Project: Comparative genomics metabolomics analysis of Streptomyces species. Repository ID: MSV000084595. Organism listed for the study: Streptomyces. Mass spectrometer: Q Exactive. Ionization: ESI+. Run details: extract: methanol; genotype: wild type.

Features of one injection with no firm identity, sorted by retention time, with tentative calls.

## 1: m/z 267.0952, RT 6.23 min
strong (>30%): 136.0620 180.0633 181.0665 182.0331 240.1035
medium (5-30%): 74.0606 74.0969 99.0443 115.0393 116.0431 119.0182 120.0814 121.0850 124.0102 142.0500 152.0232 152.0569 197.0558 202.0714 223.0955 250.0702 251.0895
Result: The ion is C10H16N2NaO5+. Another ion of the same compound would help confirm this.

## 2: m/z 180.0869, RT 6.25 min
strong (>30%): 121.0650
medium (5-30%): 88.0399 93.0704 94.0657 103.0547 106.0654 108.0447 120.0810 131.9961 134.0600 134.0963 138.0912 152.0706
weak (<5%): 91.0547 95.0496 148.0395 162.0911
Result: Tentative composition C6H14NO5+. This scan alone may not settle the call. Some main peaks are unassigned, so the spectrum may be mixed.

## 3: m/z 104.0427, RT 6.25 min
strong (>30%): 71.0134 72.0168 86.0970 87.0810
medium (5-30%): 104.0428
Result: Mass differences fit CH4O to 72.0168.
